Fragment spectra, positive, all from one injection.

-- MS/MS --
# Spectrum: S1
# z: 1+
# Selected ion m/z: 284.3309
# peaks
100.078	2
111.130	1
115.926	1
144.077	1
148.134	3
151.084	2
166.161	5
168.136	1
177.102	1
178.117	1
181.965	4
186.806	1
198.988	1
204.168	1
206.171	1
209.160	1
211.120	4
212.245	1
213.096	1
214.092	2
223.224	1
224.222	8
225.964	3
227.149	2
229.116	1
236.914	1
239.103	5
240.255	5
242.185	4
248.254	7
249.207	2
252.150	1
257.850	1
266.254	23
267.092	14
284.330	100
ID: Tentative composition C19H42N+. Elutes at 37.2 min.

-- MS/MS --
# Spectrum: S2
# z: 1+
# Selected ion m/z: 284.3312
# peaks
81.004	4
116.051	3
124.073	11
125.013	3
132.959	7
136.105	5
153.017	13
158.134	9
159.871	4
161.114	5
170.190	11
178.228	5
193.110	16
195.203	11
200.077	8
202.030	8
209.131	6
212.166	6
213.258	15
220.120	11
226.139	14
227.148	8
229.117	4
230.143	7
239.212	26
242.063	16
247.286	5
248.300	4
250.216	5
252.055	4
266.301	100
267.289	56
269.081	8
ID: Tentative composition C19H42N+. Elutes at 40.4 min.

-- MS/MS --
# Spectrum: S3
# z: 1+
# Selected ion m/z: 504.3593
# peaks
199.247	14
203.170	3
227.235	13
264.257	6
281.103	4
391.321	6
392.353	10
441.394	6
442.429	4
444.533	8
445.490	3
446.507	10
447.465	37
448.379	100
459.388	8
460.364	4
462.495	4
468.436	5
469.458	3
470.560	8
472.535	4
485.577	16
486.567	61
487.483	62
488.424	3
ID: Tentative composition C30H51NO3P+. Another ion of the same compound would help confirm this. Elutes at 42.5 min.

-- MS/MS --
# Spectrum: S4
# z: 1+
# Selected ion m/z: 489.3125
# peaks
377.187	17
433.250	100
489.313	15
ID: Precursor loses C4H8 to 433.250. Formula candidates: C31H41N2O3+, score 0.10. Elutes at 43.5 min.

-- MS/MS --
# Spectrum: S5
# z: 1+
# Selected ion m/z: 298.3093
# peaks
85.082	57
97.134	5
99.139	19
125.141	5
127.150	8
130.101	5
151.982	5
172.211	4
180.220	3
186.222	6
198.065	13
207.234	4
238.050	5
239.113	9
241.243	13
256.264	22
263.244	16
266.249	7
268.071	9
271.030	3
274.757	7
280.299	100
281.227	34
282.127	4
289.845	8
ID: Ion C19H40NO+, likely [M+H]+ of C19H39NO; structure open. Elutes at 40.7 min.

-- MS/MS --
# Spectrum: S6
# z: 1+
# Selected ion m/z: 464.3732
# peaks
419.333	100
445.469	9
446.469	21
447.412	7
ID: Tentative composition C28H50NO4+. This scan alone may not settle the call. Some main peaks are unassigned, so the spectrum may be mixed. Elutes at 41.2 min.

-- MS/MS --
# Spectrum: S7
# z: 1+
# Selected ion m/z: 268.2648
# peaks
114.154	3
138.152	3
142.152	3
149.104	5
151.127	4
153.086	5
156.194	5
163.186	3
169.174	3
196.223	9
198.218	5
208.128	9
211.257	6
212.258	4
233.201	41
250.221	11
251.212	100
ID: Tentative composition C17H34NO+. This scan alone may not settle the call. Some main peaks are unassigned, so the spectrum may be mixed. Elutes at 39.8 min.

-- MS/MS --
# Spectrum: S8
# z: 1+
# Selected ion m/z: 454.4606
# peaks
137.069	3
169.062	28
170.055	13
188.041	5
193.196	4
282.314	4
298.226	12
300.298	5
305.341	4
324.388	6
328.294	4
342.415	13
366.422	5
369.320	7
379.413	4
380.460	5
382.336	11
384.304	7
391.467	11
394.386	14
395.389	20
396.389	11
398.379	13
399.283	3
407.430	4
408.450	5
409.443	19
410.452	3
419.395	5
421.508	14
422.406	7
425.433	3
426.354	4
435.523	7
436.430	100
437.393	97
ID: Tentative composition C29H60NO2+. Elutes at 37.6 min.

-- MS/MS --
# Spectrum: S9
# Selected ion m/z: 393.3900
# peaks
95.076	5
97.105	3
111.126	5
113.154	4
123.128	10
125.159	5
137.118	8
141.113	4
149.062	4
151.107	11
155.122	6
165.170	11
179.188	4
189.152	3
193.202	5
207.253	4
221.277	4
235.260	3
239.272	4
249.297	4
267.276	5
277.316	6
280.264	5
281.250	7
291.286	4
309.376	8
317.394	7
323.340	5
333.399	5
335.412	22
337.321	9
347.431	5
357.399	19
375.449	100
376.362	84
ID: Precursor loses NH3 to 376.362. By mass alone: 151.107 C5H15N2O3+. Elutes at 41.3 min.

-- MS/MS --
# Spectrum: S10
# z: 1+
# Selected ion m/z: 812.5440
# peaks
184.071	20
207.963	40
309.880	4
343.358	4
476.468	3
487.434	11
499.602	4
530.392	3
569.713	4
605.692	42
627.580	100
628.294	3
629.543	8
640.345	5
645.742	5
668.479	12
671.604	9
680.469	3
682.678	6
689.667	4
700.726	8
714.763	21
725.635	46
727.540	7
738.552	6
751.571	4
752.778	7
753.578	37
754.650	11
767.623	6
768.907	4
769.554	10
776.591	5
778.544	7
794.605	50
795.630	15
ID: Tentative composition C44H79NO10P+. Elutes at 42.1 min.

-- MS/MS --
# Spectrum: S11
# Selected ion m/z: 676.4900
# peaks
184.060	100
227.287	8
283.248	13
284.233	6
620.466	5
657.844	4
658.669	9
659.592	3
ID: Tentative composition C36H71NO8P+. Estimated probability 0.59. Elutes at 41.7 min.
Fragment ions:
  620.466 C33H67NO7P+ loss of C3H4O
  184.060 C8H10NO4+

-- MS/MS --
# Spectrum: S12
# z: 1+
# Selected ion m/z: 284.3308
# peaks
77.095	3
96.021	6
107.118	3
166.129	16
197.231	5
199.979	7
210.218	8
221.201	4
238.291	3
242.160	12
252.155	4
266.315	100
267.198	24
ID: Tentative composition C19H42N+. Some main peaks are unassigned, so the spectrum may be mixed. Elutes at 39.4 min.

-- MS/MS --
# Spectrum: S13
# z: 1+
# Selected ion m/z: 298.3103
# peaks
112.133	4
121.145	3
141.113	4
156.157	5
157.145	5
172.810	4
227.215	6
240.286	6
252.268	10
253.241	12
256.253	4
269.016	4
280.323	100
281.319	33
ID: The ion is C19H40NO+. Elutes at 41.7 min.

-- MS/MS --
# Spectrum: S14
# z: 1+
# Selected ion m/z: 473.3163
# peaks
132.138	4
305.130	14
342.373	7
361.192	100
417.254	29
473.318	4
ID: Tentative composition C29H46O3P+. Estimated probability 0.72. Elutes at 40.7 min.
Fragment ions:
  473.318 C29H46O3P+ precursor
  417.254 C25H38O3P+ loss of C4H8
  361.192 C21H30O3P+ loss of C8H16
  305.130 C17H22O3P+ loss of C12H24
Candidates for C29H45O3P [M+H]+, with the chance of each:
  CC(C)(C)c1ccc(OP(C)(=O)Oc2ccc(C(C)(C)C)cc2C(C)(C)C)c(C(C)(C)C)c1, p=0.30
  bis(2,4-ditert-butylphenyl) methyl phosphite, COP(Oc1ccc(C(C)(C)C)cc1C(C)(C)C)Oc1ccc(C(C)(C)C)cc1C(C)(C)C, p=0.11
  Cc1cc(C(C)(C)C)c(OP(O)Oc2ccc(C(C)(C)C)cc2C(C)(C)C)c(C(C)(C)C)c1, p=0.04
  Cc1cc(C(C)(C)C)cc(C(C)(C)C)c1OP(O)Oc1ccc(C(C)(C)C)cc1C(C)(C)C, p=0.03
  other, p=0.52

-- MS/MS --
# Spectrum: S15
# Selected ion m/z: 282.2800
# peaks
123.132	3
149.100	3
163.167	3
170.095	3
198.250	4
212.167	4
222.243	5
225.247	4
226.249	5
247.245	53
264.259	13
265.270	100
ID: The ion is C18H36NO+. This scan alone may not settle the call. Some main peaks are unassigned, so the spectrum may be mixed. Elutes at 39.8 min.

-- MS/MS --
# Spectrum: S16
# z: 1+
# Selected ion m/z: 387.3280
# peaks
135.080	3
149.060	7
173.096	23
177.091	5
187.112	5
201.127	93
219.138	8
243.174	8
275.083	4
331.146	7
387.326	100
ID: Tentative composition C26H43O2+. Estimated probability 0.64. Elutes at 42.2 min.
Fragment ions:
  387.326 C26H43O2+ precursor
  243.174 C17H23O+ loss of C9H20O
  219.138 C14H19O2+ loss of C12H24
  201.127 C14H17O+ loss of C12H26O
  187.112 C13H15O+
  177.091 C11H13O2+
  173.096 C12H13O+
  149.060 C9H9O2+

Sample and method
Organism or sample type: Homo sapiens
Mass spectrometer: LTQ Orbitrap Velos
Preparation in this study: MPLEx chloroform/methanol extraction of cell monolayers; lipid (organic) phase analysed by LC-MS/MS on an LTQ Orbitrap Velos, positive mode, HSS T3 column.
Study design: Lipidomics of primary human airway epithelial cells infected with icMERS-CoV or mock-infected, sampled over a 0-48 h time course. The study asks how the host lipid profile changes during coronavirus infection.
Treatment: mock infection
Method: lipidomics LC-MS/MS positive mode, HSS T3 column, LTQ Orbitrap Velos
Time: 36 h
Material: primary human airway epithelial cells
Dataset: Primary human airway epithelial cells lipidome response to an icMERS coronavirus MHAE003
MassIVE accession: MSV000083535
